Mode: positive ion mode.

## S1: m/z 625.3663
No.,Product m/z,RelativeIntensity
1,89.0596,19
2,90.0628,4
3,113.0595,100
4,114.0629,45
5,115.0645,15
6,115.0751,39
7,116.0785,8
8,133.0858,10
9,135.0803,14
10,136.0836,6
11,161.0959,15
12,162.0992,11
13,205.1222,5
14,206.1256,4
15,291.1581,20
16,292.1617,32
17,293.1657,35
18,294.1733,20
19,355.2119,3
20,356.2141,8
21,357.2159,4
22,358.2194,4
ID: Low-mass fragments fit 135.0803 C9H11O+, 133.0858 C6H13O3+, 115.0751 C6H11O2+, 113.0595 C6H9O2+, 89.0596 C4H9O2+. Often a marker: 89.0596 (polyethylene glycol unit); isomers are possible. Formula: undetermined. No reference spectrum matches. Observed at 5.0 min.

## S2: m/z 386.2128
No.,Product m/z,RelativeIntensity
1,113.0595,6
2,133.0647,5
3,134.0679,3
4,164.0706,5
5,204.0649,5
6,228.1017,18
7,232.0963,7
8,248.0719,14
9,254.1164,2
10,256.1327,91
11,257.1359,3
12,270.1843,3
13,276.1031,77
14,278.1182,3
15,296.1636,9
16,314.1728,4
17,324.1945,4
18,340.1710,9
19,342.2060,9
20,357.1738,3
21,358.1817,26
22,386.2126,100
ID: Precursor loses C2H4 to 358.1817. Low-mass fragments fit 113.0595 C6H9O2+. Formula: undetermined. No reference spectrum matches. Observed at 5.1 min.

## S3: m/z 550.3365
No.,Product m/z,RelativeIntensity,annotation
1,89.0596,4,
2,113.0595,8,C6H9O2+
3,129.0907,100,C7H13O2+
4,133.0856,5,
5,135.0801,22,C9H11O+
6,161.0956,5,C11H13O+
7,223.1326,34,C13H19O3+
8,267.1584,15,C15H23O4+
9,307.1894,34,C18H27O4+
10,351.2151,4,C20H31O5+
ID: Likely CC1(C)C(=O)C(O)=CC2C1=CCC1C2(C)C(=O)CC2(C)C(C(C)(O)C(=O)CC(O)C(C)(C)O)C(O)CC12C (C30H44O8, [M+NH4]+). Likely class: Steroids and steroid derivatives. Observed at 5.2 min.
Chance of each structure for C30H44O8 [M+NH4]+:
- CC1(C)C(=O)C(O)=CC2C1=CCC1C2(C)C(=O)CC2(C)C(C(C)(O)C(=O)CC(O)C(C)(C)O)C(O)CC12C: 0.70
- not listed: 0.30

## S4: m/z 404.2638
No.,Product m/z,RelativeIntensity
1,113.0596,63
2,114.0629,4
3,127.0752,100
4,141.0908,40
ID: Tentative formulas, best first: C20H38NO7+ (89% of fragment height). Assuming C20H38NO7+: fragments: 141.0908 C8H13O2+, 127.0752 C7H11O2+, 113.0596 C6H9O2+. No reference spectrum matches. Observed at 5.4 min.

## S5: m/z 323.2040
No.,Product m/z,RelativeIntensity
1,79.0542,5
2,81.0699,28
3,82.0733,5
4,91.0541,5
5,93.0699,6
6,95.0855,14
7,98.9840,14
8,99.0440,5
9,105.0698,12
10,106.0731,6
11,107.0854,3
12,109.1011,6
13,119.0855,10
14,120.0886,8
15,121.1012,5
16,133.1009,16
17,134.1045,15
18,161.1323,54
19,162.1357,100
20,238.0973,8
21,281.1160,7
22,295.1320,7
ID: Likely formula C18H24O4 ([M+NH4]+, ion C18H28NO4+). What was isolated is the M+1 isotope of that ion. Observed at 5.6 min.

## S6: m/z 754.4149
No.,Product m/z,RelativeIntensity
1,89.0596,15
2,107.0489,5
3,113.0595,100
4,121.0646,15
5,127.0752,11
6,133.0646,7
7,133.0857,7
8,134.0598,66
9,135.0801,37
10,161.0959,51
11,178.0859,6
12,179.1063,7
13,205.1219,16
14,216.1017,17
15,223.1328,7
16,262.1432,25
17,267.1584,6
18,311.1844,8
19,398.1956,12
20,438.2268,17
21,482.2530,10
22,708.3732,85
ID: Precursor loses C2H6O to 708.3732. Tentative formulas, best first: C42H60NO11+ (100% of fragment height). Top candidate: [M+H]+ of C42H59NO11. Assuming C42H60NO11+: peaks explained: 708.3732 C40H54NO10+, 482.2530 C28H36NO6+, 438.2268 C26H32NO5+, 398.1956 C23H28NO5+, 311.1844 C17H27O5+, 267.1584 C15H23O4+, 262.1432 C15H20NO3+, 223.1328 C13H19O3+, 216.1017 C13H14NO2+, 205.1219 C13H17O2+, 179.1063 C11H15O2+, 178.0859 C10H12NO2+, 161.0959 C11H13O+, 135.0801 C9H11O+, 134.0598 C8H8NO+, 133.0646 C9H9O+, 127.0752 C7H11O2+, 121.0646 C8H9O+, 113.0595 C6H9O2+, 107.0489 C7H7O+. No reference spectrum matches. Observed at 5.7 min.

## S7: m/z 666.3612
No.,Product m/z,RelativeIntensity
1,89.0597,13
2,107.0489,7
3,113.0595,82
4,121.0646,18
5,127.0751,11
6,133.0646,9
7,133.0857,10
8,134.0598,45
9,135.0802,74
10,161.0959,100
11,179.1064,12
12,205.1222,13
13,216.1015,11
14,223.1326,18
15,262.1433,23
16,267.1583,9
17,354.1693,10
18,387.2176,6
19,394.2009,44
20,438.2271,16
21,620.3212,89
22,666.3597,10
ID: Precursor loses C2H6O to 620.3212. Low-mass fragments fit 135.0802 C9H11O+, 133.0857 C6H13O3+, 127.0751 C7H11O2+, 121.0646 C8H9O+, 113.0595 C6H9O2+, 107.0489 C7H7O+, 89.0597 C4H9O2+. Tentative formulas, best first: C38H52NO9+ (100% of fragment height). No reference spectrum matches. Observed at 5.7 min.

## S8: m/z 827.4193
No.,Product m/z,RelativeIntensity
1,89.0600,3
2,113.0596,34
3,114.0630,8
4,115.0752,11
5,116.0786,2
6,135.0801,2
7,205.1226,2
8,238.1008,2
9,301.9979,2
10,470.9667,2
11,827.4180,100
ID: Low-mass fragments fit 135.0801 C9H11O+, 115.0752 C6H11O2+, 113.0596 C6H9O2+, 89.0600 C4H9O2+. Formula: undetermined. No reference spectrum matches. Observed at 5.7 min.

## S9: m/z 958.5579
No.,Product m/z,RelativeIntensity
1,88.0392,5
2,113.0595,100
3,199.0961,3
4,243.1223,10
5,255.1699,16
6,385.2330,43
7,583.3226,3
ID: Low-mass fragments fit 113.0595 C6H9O2+, 88.0392 C3H6NO2+. Formula: undetermined. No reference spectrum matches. Observed at 5.8 min.

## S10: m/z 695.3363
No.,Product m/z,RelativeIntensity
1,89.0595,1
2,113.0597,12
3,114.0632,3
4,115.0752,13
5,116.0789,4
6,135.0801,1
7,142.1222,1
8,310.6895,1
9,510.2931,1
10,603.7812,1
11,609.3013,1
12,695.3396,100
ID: Low-mass fragments fit 142.1222 C8H16NO+, 135.0801 C9H11O+, 115.0752 C6H11O2+, 113.0597 C6H9O2+, 89.0595 C4H9O2+. Formula: undetermined. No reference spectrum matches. Observed at 5.9 min.

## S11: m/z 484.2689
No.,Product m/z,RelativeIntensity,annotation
1,79.0546,5,C6H7+
2,81.0700,7,C6H9+
3,83.0493,7,C5H7O+
4,91.0541,9,C7H7+
5,105.0696,10,C8H9+
6,113.0595,17,C6H9O2+
7,119.0853,7,C9H11+
8,127.0751,12,C7H11O2+
9,133.1009,11,C10H13+
10,148.0755,10,C9H10NO+
11,159.1165,7,C12H15+
12,161.1323,13,C12H17+
13,164.0707,19,C9H10NO2+
14,192.1017,100,C11H14NO2+
15,206.0811,7,C11H12NO3+
16,208.0967,3,
17,218.0806,6,C12H12NO3+
18,252.1231,20,C13H18NO4+
19,366.2062,37,C23H28NO3+
20,438.2271,21,C26H32NO5+
21,456.2375,61,C26H34NO6+
22,484.2669,7,C28H38NO6+ (precursor)
ID: Tentative composition C28H38NO6+. Observed at 6.2 min.

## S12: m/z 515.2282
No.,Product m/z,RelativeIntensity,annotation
1,91.0542,4,
2,113.0596,23,C6H9O2+
3,114.0631,6,
4,119.0491,5,C8H7O+
5,151.0631,3,
6,232.0965,11,C13H14NO3+
7,238.0973,84,C14H12N3O+
8,383.1491,2,
9,469.1866,100,C27H25N4O4+
10,487.1971,18,C27H27N4O5+
11,515.2219,4,
ID: Tentative composition C29H31N4O5+. Observed at 6.3 min.
Chance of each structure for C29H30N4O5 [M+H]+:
- CCOC(=O)c1c(C(=O)OCC)c2c(-c3ccccc3)cc(N3CCOCC3)nn2c1-c1ccc(N)cc1: 0.14
- not listed: 0.86

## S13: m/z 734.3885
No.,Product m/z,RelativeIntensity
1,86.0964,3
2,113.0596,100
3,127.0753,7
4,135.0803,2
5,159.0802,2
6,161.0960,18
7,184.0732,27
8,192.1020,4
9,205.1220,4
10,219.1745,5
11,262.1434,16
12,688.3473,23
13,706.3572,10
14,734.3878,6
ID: Precursor loses C2H6O to 688.3473. Tentative formulas, best first: C42H56NO10+ (97% of fragment height). Top candidate: [M+H]+ of C42H55NO10. Assuming C42H56NO10+: fragments: 706.3572 C40H52NO10+, 688.3473 C40H50NO9+, 262.1434 C15H20NO3+, 219.1745 C15H23O+, 205.1220 C13H17O2+, 192.1020 C11H14NO2+, 161.0960 C11H13O+, 127.0753 C7H11O2+, 113.0596 C6H9O2+. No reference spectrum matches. Observed at 6.6 min.

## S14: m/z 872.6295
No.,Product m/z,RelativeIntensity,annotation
1,81.0703,2,
2,87.0440,3,
3,89.0597,29,C4H9O2+
4,95.0859,2,
5,113.0594,25,C6H9O2+
6,123.1168,2,
7,123.8751,2,
8,133.0858,14,C6H13O3+
9,161.0962,4,C11H13O+
10,177.1113,2,
11,267.1744,4,
12,309.2781,100,C20H37O2+
13,508.4924,2,
14,669.3401,2,
15,788.0602,2,
16,823.1417,3,
17,850.4979,3,
ID: Likely formula C44H86O15 ([M+NH4]+, ion C44H90NO15+). Observed at 6.6 min.
Chance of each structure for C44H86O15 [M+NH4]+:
- CCCCCCCCC=CCCCCCCCC(=O)OCCOCCOCCOCCOCCOCCOCCOCCOCCOCCOCCOCCOCCO (in silico): 0.20
- not listed: 0.80

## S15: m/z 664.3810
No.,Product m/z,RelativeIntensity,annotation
1,79.0543,18,C6H7+
2,81.0700,34,C6H9+
3,91.0541,23,C7H7+
4,105.0698,38,C8H9+
5,107.0854,10,C8H11+
6,113.0595,11,C6H9O2+
7,119.0854,34,C9H11+
8,121.1010,26,C9H13+
9,133.1010,47,C10H13+
10,151.0753,20,C9H11O2+
11,152.0705,17,C8H10NO2+
12,161.1323,97,C12H17+
13,177.0907,12,C11H13O2+
14,180.1016,30,C10H14NO2+
15,191.1427,28,C13H19O+
16,192.1017,44,C11H14NO2+
17,207.1378,26,C13H19O2+
18,235.1322,29,C14H19O3+
19,253.1432,18,C14H21O4+
20,618.3419,42,C37H48NO7+
21,636.3512,17,C37H50NO8+
22,664.3837,100,C39H54NO8+ (precursor)
ID: Tentative composition C39H54NO8+. Observed at 6.8 min.

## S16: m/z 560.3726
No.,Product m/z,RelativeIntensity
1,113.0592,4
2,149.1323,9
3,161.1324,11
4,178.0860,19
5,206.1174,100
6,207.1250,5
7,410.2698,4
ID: Tentative formulas, best first: C36H50NO4+ (88% of fragment height). Assuming C36H50NO4+: fragments: 410.2698 C26H36NO3+, 206.1174 C12H16NO2+, 178.0860 C10H12NO2+, 161.1324 C12H17+, 149.1323 C11H17+, 113.0592 C6H9O2+. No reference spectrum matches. Observed at 6.8 min.

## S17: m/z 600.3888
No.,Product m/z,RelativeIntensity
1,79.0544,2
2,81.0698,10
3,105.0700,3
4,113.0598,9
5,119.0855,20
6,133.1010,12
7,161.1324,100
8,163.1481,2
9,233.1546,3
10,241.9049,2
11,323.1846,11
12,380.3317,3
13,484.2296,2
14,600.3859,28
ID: Tentative formulas, best first: C35H54NO7+ (85% of fragment height). Assuming C35H54NO7+: peaks explained: 323.1846 C18H27O5+, 161.1324 C12H17+, 133.1010 C10H13+, 119.0855 C9H11+, 113.0598 C6H9O2+, 81.0698 C6H9+. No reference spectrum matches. Observed at 6.9 min.

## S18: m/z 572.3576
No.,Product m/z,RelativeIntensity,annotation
1,79.0543,3,
2,81.0699,11,C6H9+
3,91.0541,4,C7H7+
4,95.0854,2,
5,105.0698,9,C8H9+
6,119.0854,8,C9H11+
7,133.1010,16,C10H13+
8,161.1323,100,C12H17+
9,163.1479,3,
10,233.1533,2,
11,323.1848,4,C18H27O5+
ID: Tentative composition C33H50NO7+. Observed at 6.9 min.

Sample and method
Organism: Homo sapiens
Acquired on: Q Exactive
Sample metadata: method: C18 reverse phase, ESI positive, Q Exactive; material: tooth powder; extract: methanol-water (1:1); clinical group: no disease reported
Project: phase2 1000 teeth
Tags: Teeth, Stains
MassIVE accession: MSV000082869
